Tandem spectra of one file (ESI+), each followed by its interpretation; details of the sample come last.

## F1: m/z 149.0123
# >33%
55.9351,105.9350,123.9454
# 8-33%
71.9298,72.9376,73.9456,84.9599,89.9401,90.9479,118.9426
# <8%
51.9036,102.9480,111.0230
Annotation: Reads as inorganic or metal-containing ion. The spectrum may be mixed. tR 145 s. Collision energy 40.

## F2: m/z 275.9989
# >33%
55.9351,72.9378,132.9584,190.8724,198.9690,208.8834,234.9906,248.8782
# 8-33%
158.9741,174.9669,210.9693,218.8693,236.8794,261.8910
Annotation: Reads as inorganic or metal-containing ion. tR 151 s. Collision energy 40.

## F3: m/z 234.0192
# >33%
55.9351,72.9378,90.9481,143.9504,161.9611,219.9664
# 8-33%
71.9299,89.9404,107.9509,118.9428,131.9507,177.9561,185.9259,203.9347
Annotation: Reads as inorganic or metal-containing ion. The spectrum may be mixed. tR 156 s. Collision energy 40.

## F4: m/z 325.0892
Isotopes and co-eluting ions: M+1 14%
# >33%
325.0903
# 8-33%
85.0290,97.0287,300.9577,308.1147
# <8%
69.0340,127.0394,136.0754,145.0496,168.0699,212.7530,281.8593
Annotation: Best ion formula, uncertain: C13H18NaO8+. tR 163 s. Collision energy 40.
Candidates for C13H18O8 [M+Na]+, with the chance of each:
- salirepin, OCc1cc(O)ccc1OC1OC(CO)C(O)C(O)C1O, p=12%
- something else, p=88%
Peaks:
- 69.0340: C4H5O+
- 85.0290: C4H5O2+
- 97.0287: C5H5O2+
- 127.0394: C6H7O3+
- 145.0496: C6H9O4+
- 325.0903: C13H18NaO8+ (precursor)

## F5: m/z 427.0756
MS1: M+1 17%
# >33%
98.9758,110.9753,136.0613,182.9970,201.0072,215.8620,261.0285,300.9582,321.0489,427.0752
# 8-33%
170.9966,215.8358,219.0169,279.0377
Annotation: Formula: undetermined. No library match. tR 166 s. Collision energy 40.

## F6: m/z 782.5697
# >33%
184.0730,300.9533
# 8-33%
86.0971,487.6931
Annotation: Ion C44H81NO8P+, likely [M+H]+ of C44H80NO8P; structure open. Likely class: Glycerophospholipids. tR 168 s. Collision energy 40.
Peaks:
- 86.0971: C5H12N+
- 184.0730: C5H15NO4P+

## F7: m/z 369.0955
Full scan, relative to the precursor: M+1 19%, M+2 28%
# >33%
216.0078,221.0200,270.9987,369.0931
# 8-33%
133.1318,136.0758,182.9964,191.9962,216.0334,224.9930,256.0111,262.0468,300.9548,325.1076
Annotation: Mass differences fit CO2 to 325.1076. Low-mass fragments fit 136.0758 C8H10NO+. Formula: undetermined. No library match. tR 173 s. Collision energy 40.

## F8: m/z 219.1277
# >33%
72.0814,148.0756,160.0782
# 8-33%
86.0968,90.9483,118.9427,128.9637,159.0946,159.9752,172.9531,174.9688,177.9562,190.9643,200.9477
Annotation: Best ion formula, uncertain: C8H19N4OS+. This spectrum alone may not be enough to confirm it. The spectrum may be mixed. tR 173 s. Collision energy 40.

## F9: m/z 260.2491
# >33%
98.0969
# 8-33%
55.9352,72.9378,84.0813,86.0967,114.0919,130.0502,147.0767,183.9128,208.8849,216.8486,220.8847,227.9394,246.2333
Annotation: Formula: undetermined. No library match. The spectrum may be mixed. tR 179 s. Collision energy 40.

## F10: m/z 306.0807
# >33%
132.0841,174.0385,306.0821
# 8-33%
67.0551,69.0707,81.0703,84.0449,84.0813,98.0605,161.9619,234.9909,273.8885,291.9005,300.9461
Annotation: Mass differences fit C5H8O4 to 174.0385. Low-mass fragments fit 98.0605 C5H8NO+, 84.0813 C5H10N+, 84.0449 C4H6NO+, 81.0703 C6H9+, 69.0707 C5H9+. Formula: undetermined. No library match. The spectrum may be mixed. tR 184 s. Collision energy 40.

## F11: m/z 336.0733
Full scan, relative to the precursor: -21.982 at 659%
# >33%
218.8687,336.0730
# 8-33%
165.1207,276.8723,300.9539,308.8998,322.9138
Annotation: Composition C11H15N5NaO4S+; not identified further. This ion alone may not settle the call. tR 189 s. Collision energy 40.

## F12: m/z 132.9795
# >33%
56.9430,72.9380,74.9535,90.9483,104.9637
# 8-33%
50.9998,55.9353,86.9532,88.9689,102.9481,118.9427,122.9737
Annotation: Reads as inorganic or metal-containing ion. The spectrum may be mixed. tR 196 s. Collision energy 40.

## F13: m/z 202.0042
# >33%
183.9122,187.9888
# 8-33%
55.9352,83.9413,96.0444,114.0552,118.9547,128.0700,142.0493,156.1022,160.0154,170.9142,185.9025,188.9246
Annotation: Formula: undetermined. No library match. The spectrum may be mixed. tR 197 s. Collision energy 40.

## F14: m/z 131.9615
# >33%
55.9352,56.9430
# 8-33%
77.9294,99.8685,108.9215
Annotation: Reads as inorganic or metal-containing ion. The spectrum may be mixed. tR 197 s. Collision energy 40.

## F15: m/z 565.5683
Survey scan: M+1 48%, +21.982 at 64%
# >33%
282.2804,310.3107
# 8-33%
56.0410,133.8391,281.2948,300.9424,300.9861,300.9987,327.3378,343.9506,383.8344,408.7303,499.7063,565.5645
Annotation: Composition C36H73N2O2+; not identified further. A better scan would help confirm this. tR 201 s. Collision energy 40.

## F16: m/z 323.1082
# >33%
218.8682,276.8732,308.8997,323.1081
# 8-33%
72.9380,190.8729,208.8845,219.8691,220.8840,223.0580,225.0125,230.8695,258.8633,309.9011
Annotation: Best ion formula, uncertain: C10H16N6NaO5+. This ion alone may not settle the call. Much of the strong signal is not assigned to this ion. The spectrum may be mixed. tR 210 s. Collision energy 40.

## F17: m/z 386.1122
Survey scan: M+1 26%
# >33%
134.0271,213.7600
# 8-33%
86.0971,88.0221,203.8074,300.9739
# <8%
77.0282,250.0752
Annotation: Best ion formula, uncertain: C14H20N5O6S+. Much of the strong signal is not assigned to this ion. tR 214 s. Collision energy 40.

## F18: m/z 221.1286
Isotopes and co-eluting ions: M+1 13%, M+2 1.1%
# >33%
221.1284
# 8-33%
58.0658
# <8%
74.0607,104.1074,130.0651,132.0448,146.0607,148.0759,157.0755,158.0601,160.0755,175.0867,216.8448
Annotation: Ion C12H17N2O2+, likely [M+H]+ of C12H16N2O2; structure open. tR 223 s. Collision energy 40.
Candidates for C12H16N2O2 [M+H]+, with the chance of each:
- O=c1cccc2n1CC1CC2CN(CO)C1, p=46%
- C[N+]1([O-])CC2CC(C1)c1cccc(=O)n1C2, p=3%
- something else, p=51%
Peaks:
- 58.0658: C3H8N+
- 130.0651: C9H8N+
- 148.0759: C9H10NO+
- 157.0755: C10H9N2+
- 158.0601: C10H8NO+
- 160.0755: C10H10NO+
- 175.0867: C10H11N2O+
- 221.1284: C12H17N2O2+ (precursor)

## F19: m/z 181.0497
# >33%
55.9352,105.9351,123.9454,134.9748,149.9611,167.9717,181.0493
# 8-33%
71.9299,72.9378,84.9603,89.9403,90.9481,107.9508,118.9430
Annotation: Composition C9H9O4+; not identified further. Possibly formed in the source. Much of the strong signal is not assigned to this ion. The spectrum may be mixed. tR 228 s. Collision energy 40.

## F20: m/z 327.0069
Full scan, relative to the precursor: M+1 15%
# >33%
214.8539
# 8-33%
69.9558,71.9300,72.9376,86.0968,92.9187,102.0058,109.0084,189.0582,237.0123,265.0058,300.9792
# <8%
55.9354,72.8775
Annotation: Reads as inorganic or metal-containing ion. tR 228 s. Collision energy 40.

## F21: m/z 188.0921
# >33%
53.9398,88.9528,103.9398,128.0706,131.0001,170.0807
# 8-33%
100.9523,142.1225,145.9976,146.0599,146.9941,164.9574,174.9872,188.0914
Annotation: Best ion formula, uncertain: C8H14NO4+. Much of the strong signal is not assigned to this ion. The spectrum may be mixed. tR 229 s. Collision energy 40.

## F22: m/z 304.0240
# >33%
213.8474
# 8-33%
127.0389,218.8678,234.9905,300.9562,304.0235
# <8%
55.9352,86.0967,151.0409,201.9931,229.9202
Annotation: Reads as inorganic or metal-containing ion. The spectrum may be mixed. tR 230 s. Collision energy 40.

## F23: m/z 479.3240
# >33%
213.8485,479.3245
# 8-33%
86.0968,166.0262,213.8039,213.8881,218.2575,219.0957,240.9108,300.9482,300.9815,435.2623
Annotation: Best ion formula, uncertain: C33H40N3+. The selected precursor is its M+1 isotope peak. tR 230 s. Collision energy 40.

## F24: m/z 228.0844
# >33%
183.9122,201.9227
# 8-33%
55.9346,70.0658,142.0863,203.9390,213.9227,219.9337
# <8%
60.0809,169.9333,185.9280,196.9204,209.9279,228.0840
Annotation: Low-mass fragments fit 142.0863 C7H12NO2+, 70.0658 C4H8N+. Formula: undetermined. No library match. The spectrum may be mixed. tR 237 s. Collision energy 40.

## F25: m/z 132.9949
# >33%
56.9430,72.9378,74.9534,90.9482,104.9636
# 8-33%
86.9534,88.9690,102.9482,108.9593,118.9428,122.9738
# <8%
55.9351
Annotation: Reads as inorganic or metal-containing ion. The spectrum may be mixed. tR 238 s. Collision energy 40.

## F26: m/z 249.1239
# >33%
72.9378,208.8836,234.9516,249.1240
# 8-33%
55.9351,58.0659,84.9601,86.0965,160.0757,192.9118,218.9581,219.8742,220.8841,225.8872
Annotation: Reads as inorganic or metal-containing ion. The spectrum may be mixed. tR 239 s. Collision energy 40.

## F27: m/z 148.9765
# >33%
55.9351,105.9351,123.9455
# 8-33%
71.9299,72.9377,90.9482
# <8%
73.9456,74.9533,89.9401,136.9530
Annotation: Reads as inorganic or metal-containing ion. The spectrum may be mixed. tR 241 s. Collision energy 40.

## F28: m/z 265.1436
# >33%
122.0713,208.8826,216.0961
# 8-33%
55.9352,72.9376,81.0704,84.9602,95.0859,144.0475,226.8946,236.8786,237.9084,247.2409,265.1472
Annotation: Best ion formula, uncertain: C15H21O4+. The spectrum may be mixed. tR 248 s. Collision energy 40.

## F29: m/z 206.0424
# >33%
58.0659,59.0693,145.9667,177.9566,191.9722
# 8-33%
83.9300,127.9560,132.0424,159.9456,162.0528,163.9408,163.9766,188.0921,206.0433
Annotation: Reads as inorganic or metal-containing ion. The spectrum may be mixed. tR 252 s. Collision energy 40.

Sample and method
Sample origin: Triticum aestivum
Acquired on: Thermo Q Exactive HF-X Orbitrap
Sample: extract: 80% methanol; strain: Zhoumai 22; method: positive polarity, C18; material: grain; sample source: wheat grains; chromatography: Reversed phase; Thermo Hypersil GOLD C18 (100 x 2.1mm, 1.9um)
Study: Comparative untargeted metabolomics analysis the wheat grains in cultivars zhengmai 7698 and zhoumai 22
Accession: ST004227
